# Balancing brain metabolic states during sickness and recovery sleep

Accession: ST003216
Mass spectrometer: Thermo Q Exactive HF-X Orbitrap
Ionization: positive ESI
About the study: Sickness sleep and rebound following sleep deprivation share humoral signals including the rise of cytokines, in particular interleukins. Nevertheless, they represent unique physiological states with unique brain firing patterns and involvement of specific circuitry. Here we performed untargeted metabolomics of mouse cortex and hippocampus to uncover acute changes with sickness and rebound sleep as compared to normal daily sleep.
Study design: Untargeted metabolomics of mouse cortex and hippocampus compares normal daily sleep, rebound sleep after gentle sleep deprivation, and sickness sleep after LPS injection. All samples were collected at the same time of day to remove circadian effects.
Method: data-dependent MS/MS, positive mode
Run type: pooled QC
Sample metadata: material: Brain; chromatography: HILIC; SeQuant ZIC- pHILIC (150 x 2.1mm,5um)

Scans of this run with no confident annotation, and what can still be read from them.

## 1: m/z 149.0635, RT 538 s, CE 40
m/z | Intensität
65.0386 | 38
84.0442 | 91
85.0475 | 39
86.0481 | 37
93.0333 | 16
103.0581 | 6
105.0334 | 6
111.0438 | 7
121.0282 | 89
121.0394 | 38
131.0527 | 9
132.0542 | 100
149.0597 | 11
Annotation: Ion formula C5H10NO4+; adduct and structure open. What was isolated is the M+1 isotope of that ion. The spectrum may be mixed.

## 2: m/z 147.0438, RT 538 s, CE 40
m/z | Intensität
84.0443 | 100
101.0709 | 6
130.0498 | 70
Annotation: Small ions: 84.0443 C4H6NO+. Possible markers: 84.0443 (glutamate or glutamine fragment). The spectrum may be mixed.

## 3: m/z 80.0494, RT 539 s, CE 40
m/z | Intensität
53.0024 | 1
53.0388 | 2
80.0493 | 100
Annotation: Mass differences fit HCN to 53.0388. Tentative composition C5H6N+. May be an in-source fragment. (p = 0.80)

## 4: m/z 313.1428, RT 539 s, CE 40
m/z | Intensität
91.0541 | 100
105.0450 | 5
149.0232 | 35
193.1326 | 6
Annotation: Fragment formulas: 149.0232 C8H5O3+, 91.0541 C7H7+. [M+H]+ of C19H20O4; probably Benzyl butyl phthalate, CCCCOC(=O)c1ccccc1C(=O)OCc1ccccc1 or a near isomer. Class: Benzene and substituted derivatives. (p = 0.86).
Possible structures for C19H20O4 [M+H]+ (probability): Benzyl butyl phthalate, CCCCOC(=O)c1ccccc1C(=O)OCc1ccccc1 (0.86); not listed (0.14)

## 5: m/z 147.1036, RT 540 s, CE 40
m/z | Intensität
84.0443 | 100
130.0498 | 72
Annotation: Unknown. The spectrum may be mixed.

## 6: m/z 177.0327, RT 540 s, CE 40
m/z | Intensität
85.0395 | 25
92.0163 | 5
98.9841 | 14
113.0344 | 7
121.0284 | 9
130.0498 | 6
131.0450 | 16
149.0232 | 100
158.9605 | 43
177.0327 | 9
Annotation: Small ions: 130.0498 C5H8NO3+, 113.0344 C4H5N2O2+, 85.0395 C3H5N2O+. The spectrum may be mixed.

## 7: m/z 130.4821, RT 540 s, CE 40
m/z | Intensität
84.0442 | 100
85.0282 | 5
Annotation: Not annotated. The spectrum may be mixed.

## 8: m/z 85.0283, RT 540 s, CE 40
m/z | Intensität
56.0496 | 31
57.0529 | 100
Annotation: Ion C4H5O2+, likely [M+H]+ of C4H4O2; structure open. The spectrum may be mixed.

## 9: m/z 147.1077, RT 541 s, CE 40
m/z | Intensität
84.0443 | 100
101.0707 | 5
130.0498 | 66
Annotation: Unknown. The spectrum may be mixed.

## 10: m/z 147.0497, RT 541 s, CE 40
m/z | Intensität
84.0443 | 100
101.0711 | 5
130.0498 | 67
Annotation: No annotation. The spectrum may be mixed.

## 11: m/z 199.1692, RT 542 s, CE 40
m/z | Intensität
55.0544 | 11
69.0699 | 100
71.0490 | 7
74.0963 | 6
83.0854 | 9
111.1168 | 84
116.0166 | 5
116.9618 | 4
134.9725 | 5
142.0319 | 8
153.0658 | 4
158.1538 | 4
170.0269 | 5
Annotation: Main product ions: 111.1168 C8H15+, 83.0854 C6H11+, 71.0490 C4H7O+, 69.0699 C5H9+, 55.0544 C4H7+. Ion C12H23O2+, likely [M+H]+ of C12H22O2; structure open. (p = 0.86)

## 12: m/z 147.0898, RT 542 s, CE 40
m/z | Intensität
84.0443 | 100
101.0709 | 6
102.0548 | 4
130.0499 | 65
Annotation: No confident match or formula. The spectrum may be mixed.

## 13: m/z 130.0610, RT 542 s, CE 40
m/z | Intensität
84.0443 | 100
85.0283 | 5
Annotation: Ion formula C4H8N3O2+; adduct and structure open. The spectrum may be mixed.

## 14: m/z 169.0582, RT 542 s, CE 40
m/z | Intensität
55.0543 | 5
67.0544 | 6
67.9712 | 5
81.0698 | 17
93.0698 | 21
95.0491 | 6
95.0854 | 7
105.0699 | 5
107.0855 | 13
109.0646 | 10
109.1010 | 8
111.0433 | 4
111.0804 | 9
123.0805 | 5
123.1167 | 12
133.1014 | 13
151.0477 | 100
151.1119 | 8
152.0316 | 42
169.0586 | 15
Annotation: Mass differences fit NH3 to 152.0316, H2O to 151.0477. Main product ions: 152.0316 C5H7NNaO3+, 151.0477 C5H8N2NaO2+, 67.0544 C5H7+. Tentatively Glutamine, NC(=O)CCC(N)C(=O)O (C5H10N2O3, [M+Na]+). Class: Carboxylic acids and derivatives. (p = 0.63).
Possible structures for C5H10N2O3 [M+Na]+ (probability): Glutamine, NC(=O)CCC(N)C(=O)O (0.63); not listed (0.37)

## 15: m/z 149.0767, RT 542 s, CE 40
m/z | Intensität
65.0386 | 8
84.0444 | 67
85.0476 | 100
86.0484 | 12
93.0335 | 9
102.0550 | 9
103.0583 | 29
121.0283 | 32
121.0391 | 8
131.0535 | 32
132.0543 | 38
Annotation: No annotation. The spectrum may be mixed.

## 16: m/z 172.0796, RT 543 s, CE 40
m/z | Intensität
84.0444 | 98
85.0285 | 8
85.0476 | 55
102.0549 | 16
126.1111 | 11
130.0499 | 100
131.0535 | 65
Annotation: Ion formula C7H11N2O3+; adduct and structure open. What was isolated is the M+1 isotope of that ion. (p = 0.98)

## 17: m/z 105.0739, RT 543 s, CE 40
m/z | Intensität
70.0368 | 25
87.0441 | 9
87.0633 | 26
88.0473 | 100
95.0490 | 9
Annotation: Mass differences fit NH3 to 88.0473, H2O to 87.0633, H2O + NH3 to 70.0368. Tentative composition C4H10NO2+. What was isolated is the M+1 isotope of that ion.

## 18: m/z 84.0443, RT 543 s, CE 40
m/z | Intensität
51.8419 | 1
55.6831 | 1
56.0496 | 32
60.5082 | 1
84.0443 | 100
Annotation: Mass differences fit CO to 56.0496. Ion formula C4H6NO+; adduct and structure open. May be an in-source fragment. (p = 0.98)

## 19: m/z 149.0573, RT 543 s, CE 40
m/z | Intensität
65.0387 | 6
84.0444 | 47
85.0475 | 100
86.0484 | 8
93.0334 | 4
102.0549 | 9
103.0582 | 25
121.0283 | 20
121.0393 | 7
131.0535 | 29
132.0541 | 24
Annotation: Small ions: 102.0549 C4H8NO2+, 84.0444 C4H6NO+, 65.0387 C5H5+. Possible markers: 84.0444 (glutamate or glutamine fragment). The spectrum may be mixed.

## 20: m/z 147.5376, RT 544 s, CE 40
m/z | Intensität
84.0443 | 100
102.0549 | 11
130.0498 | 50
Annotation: No annotation. The spectrum may be mixed.

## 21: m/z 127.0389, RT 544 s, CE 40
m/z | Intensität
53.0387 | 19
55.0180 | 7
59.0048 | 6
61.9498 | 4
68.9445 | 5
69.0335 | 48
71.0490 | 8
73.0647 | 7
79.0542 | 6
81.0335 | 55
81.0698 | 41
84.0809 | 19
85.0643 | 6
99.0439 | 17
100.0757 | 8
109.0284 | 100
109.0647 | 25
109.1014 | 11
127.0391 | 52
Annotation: Mass differences fit H2O to 109.0284, CO to 99.0439, CH2O2 to 81.0335, C2H2O3 to 53.0387. Small ions: 109.0284 C6H5O2+, 99.0439 C5H7O2+, 81.0335 C5H5O+, 79.0542 C6H7+, 71.0490 C4H7O+, 69.0335 C4H5O+, 55.0180 C3H3O+, 53.0387 C4H5+.

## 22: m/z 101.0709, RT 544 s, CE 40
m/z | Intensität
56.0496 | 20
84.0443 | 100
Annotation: Mass differences fit NH3 to 84.0443, CH3NO to 56.0496. Peaks explained: 84.0443 C4H6NO+, 56.0496 C3H6N+. Ion formula C4H9N2O+; adduct and structure open. (p = 1.00)
